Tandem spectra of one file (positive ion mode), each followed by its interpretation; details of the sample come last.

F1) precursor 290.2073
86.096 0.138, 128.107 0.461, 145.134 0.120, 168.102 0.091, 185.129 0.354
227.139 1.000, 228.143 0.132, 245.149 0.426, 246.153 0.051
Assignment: Precursor loses C2H7N to 245.149. By mass alone: 145.134 C7H17N2O+, 128.107 C7H14NO+, 86.096 C5H12N+. Ranked ion formulas (unconfirmed): C13H28N3O4+, score 0.50. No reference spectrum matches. Eluted at 1.0 min.

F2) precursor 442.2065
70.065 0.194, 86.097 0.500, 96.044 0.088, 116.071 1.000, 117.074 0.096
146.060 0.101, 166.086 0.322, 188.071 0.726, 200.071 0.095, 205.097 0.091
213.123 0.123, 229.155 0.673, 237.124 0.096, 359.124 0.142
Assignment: By mass alone: 116.071 C5H10NO2+, 96.044 C5H6NO+, 86.097 C5H12N+, 70.065 C4H8N+. Commonly read as 86.097 (leucine or isoleucine immonium), 70.065 (proline immonium), though other structures fit. Formula: undetermined. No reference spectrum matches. Eluted at 1.0 min.

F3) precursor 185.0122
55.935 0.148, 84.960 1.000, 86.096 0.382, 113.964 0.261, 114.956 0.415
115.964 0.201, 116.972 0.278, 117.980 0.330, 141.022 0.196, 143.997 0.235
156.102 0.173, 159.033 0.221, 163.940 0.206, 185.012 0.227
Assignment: Precursor loses CO2 to 141.022. Formula: undetermined. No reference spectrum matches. Eluted at 1.0 min.

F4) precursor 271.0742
84.960 0.096, 87.044 0.088 = C4H7O2+ (loss of C7H8N2O2S), 103.039 0.096 = C4H7O3+ (loss of C7H8N2OS), 140.017 1.000 = C6H6NOS+ (loss of C5H9NO3), 166.032 0.085 = C8H8NOS+ (loss of C3H7NO3)
174.900 0.107, 182.027 0.716 = C8H8NO2S+ (loss of C3H7NO2), 183.031 0.092, 192.911 0.129, 208.043 0.412 = C10H10NO2S+ (loss of CH5NO2)
230.067 0.099, 248.900 0.132, 256.045 0.143, 271.075 0.113 = precursor
Assignment: [M+H]+ of C11H14N2O4S; best candidate, uncertain: 3-(Cystein-S-yl)paracetamol, CC(=O)Nc1ccc(O)c(SCC(N)C(=O)O)c1. Eluted at 1.1 min.
Candidates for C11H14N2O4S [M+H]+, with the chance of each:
- 3-(Cystein-S-yl)paracetamol, CC(=O)Nc1ccc(O)c(SCC(N)C(=O)O)c1 (0.61)
- other (0.39)

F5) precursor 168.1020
72.081 0.074 = C4H10N+ (loss of C5H4O2), 79.054 0.061 = C6H7+ (loss of C3H7NO2), 81.070 0.309 = C6H9+ (loss of C3H5NO2), 84.960 0.344, 89.060 0.067
109.065 0.061 = C7H9O+ (loss of C2H5NO), 121.084 0.052, 122.097 0.094 = C8H12N+ (loss of CH2O2), 124.076 1.000 = C7H10NO+ (loss of C2H4O), 125.079 0.091
128.019 0.210, 146.030 0.103, 150.091 0.353 = C9H12NO+ (loss of H2O), 168.102 0.393 = precursor
Assignment: Likely formula C9H13NO2 ([M+H]+, ion C9H14NO2+). Eluted at 1.0 min.
Candidates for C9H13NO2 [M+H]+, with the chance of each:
- pyrithyldione, CCC1(CC)C(=O)C=CN=C1O (0.11)
- other (0.89)

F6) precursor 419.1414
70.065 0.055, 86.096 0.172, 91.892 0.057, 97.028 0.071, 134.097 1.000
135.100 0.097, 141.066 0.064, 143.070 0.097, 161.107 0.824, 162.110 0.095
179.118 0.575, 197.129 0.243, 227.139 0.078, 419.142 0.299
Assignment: By mass alone: 161.107 C10H13N2+, 143.070 C7H11O3+, 141.066 C6H9N2O2+, 134.097 C9H12N+, 97.028 C5H5O2+, 86.096 C5H12N+, 70.065 C4H8N+. Commonly read as 86.096 (leucine or isoleucine immonium), though other structures fit. Ranked ion formulas (unconfirmed): C15H23N4O10+, score 0.12. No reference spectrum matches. Eluted at 1.0 min.

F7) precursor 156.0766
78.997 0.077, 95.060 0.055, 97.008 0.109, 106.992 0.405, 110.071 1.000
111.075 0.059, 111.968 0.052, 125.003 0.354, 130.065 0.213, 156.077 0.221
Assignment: [M+H]+ of C6H9N3O2: histidine, NC(Cc1c[nH]cn1)C(=O)O. Eluted at 1.1 min.

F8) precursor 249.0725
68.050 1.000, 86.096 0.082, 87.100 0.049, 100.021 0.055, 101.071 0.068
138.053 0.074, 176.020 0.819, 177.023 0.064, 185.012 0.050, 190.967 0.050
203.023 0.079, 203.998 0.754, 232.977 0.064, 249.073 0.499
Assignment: By mass alone: 101.071 C4H9N2O+. Formula: undetermined. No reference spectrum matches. Eluted at 1.0 min.

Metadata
Source: Homo sapiens
Acquired on: Q Exactive
Study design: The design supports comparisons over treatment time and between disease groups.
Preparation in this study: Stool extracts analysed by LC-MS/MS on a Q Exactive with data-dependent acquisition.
Time: week 0
Material: feces
Clinical group: Crohn's disease
Title: Untargeted Metabolomics Samples UCSD
Keywords: untargeted metabolomics, LCMS
